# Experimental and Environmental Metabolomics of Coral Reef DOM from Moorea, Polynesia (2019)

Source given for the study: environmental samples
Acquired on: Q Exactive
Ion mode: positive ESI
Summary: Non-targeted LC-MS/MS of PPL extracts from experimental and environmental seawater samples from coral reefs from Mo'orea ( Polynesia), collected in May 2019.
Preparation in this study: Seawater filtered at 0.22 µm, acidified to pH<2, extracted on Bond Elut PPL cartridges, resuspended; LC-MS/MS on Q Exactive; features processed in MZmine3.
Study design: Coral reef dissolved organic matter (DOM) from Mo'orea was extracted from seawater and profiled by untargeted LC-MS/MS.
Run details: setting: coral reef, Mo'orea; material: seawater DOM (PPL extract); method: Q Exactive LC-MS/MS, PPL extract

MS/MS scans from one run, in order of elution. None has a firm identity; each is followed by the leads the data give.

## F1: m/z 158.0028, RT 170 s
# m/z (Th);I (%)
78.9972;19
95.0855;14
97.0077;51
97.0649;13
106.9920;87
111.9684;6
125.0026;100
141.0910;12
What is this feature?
No confident formula. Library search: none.

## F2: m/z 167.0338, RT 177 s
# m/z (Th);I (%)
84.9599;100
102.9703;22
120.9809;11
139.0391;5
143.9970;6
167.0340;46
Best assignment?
Reads as calcium adduct ion (CaC3H10N3ONa+). Confidence 0.67.

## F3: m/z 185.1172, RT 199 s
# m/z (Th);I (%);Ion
84.9598;29;
85.0649;100;C5H9O+ (C5H8O2 lost)
102.9703;6;
107.0855;8;C8H11+ (C2H6O3 lost)
114.9563;6;
115.9640;4;
116.9720;6;
117.9797;8;
125.0962;53;C8H13O+ (C2H4O2 lost)
143.9969;6;
149.0963;11;C10H13O+ (2 H2O lost)
162.0074;9;
167.1068;41;C10H15O2+ (H2O lost)
What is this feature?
C10H17O3+; most likely C10H16O3 as [M+H]+. No structure assigned. Confidence 0.86.

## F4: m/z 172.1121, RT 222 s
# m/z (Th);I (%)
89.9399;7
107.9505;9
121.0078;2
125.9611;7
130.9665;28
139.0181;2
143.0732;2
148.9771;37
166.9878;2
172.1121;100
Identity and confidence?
Likely inorganic or metal-containing ion. Confidence 0.80.

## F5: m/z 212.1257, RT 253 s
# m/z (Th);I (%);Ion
88.9527;4;
94.0652;7;C6H8N+ (C3H11NaO3 lost)
119.0603;11;
194.1153;100;C9H17NNaO2+ (H2O lost)
212.1259;52;precursor
What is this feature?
Tentative composition C9H19NNaO3+. Confidence 0.57.
Ranked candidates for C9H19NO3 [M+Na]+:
- CCC(C)C(C)NC(CO)C(=O)O, p=0.07
- 2-(hexylamino)-3-hydroxypropanoic acid, CCCCCCNC(CO)C(=O)O, p=0.06
- CCCC(C)NC(C(=O)O)C(C)O, p=0.05
- something else, p=0.82

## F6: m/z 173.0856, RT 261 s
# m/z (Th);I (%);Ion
76.0218;4;C2H6NS+ (C4H7N3 lost)
81.0700;1;
95.0855;1;
96.0888;1;
103.0325;12;C3H7N2S+ (C3H6N2 lost)
109.1012;5;
110.1045;10;
120.0889;1;
130.0436;1;C4H8N3S+ (C2H5N lost)
138.0995;1;
149.9407;1;
156.1103;2;
158.0622;3;
173.0856;100;precursor
Best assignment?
[M+H]+ of C6H12N4S; a weak lead is 3-N,3-N,5-N,5-N-tetramethyl-1,2,4-thiadiazole-3,5-diamine, CN(C)c1nsc(N(C)C)n1 or something close to it. Confidence 0.51.
Ranked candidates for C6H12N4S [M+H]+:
- 3-N,3-N,5-N,5-N-tetramethyl-1,2,4-thiadiazole-3,5-diamine, CN(C)c1nsc(N(C)C)n1, p=0.35
- something else, p=0.65

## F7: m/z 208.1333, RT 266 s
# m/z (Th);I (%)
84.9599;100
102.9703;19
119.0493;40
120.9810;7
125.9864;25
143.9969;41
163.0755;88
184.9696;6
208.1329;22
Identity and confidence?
Ion formula C12H18NO2+; adduct and structure open. Some main peaks are unassigned, so the spectrum may be mixed.

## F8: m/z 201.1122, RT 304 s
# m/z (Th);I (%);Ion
91.0543;19;C7H7+ (C3H10O4 lost)
93.0700;13;C7H9+ (C3H8O4 lost)
95.0856;25;C7H11+ (C3H6O4 lost)
101.0234;16;C4H5O3+ (C6H12O lost)
109.1013;20;C8H13+ (C2H4O4 lost)
115.9794;16;
119.0856;100;C9H11+ (CH6O4 lost)
128.9509;4;
131.9743;60;
137.0962;99;C9H13O+ (CH2O2 + H2O lost)
147.0804;10;C10H11O+ (3 H2O lost)
149.9849;19;
155.1068;8;C9H15O2+ (CH2O2 lost)
159.9695;24;
165.0910;13;C10H13O2+ (2 H2O lost)
177.9800;12;
183.1015;6;C10H15O3+ (H2O lost)
201.1123;53;precursor
Which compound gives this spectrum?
C10H17O4+; most likely C10H16O4 as [M+H]+. No structure assigned. Confidence 0.80.
Ranked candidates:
- 2-(cyclohexylmethyl)propanedioic acid, O=C(O)C(CC1CCCCC1)C(=O)O as [M+H]+, p=0.07
- Hydroxysebacic acid, O=C(O)CCCCCCC(O)CC(=O)O as [M+H-H2O]+, p=0.06
- something else, p=0.87

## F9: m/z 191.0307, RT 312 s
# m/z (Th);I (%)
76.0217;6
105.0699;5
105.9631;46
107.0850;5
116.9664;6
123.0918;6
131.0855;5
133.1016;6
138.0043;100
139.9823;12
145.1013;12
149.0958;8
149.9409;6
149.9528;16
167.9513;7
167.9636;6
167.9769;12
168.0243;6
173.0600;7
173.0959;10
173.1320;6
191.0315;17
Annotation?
No confident formula. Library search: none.

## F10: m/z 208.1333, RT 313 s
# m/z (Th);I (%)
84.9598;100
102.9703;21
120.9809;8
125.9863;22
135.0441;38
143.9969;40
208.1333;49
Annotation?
Ion formula C12H18NO2+; adduct and structure open. A better scan would help confirm this. Some main peaks are unassigned, so the spectrum may be mixed.

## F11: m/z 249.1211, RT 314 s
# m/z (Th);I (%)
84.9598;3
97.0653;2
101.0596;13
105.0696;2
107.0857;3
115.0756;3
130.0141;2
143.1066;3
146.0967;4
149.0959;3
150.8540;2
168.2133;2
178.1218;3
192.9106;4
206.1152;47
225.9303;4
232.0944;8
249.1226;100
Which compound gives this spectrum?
Precursor loses NH3 to 232.0944, HNCO to 206.1152. Low-mass fragments fit 149.0959 C10H13O+, 143.1066 C8H15O2+, 115.0756 C6H11O2+, 107.0857 C8H11+, 105.0696 C8H9+, 101.0596 C5H9O2+. Ranked ion formulas (unconfirmed): C11H18N2NaO3+ (70% of fragment height). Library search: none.

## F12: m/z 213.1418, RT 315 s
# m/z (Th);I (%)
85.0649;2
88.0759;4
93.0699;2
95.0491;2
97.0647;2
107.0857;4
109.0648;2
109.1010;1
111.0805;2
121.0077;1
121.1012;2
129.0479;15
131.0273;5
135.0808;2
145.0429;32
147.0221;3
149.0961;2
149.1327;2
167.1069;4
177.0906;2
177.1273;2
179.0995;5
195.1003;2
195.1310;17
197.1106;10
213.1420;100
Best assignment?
Precursor loses H2O to 195.1310. Low-mass fragments fit 149.1327 C11H17+, 121.1012 C9H13+, 107.0857 C8H11+, 93.0699 C7H9+. No confident formula. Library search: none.

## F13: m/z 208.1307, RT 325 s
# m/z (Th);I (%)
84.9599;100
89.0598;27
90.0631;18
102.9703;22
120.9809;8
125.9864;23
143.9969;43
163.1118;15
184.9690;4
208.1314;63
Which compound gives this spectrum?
Ion formula C10H19NNaO2+; adduct and structure open. Another ion of the same compound would help confirm this. Some main peaks are unassigned, so the spectrum may be mixed.

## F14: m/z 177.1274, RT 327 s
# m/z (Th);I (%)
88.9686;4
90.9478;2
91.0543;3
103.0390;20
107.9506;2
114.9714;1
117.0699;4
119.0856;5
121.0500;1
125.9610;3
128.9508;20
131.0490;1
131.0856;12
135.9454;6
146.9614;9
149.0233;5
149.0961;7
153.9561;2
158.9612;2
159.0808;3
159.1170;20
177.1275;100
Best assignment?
Tentative composition C12H17O+. May be an in-source fragment.

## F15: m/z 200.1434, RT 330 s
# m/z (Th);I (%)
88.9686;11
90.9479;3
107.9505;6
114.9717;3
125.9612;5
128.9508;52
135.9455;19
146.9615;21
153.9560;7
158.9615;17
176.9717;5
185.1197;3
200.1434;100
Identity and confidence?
Likely inorganic or metal-containing ion. Confidence 0.80.

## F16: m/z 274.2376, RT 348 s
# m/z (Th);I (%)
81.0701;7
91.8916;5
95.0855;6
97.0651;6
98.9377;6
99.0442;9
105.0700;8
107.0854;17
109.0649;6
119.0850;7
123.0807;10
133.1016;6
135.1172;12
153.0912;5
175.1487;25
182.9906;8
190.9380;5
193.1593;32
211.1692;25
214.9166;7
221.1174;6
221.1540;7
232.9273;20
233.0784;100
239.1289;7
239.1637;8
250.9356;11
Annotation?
No confident formula. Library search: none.

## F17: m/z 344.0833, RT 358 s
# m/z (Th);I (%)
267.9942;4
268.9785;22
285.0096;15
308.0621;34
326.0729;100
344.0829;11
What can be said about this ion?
Precursor loses H2O to 326.0729, 2 H2O to 308.0621, C3H9N to 285.0096. Ranked ion formulas (unconfirmed): C14H19ClN3O3S+ (60% of fragment height); C11H22NO7S2+ (60% of fragment height). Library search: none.

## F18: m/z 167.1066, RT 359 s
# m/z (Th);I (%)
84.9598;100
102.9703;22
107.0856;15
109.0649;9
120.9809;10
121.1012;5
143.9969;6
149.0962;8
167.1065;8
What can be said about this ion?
C10H15O2+; most likely C10H14O2 as [M+H]+. No structure assigned. Some main peaks are unassigned, so the spectrum may be mixed.

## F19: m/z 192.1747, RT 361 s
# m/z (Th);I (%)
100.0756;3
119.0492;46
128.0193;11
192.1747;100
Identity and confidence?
Tentative composition C13H22N+.
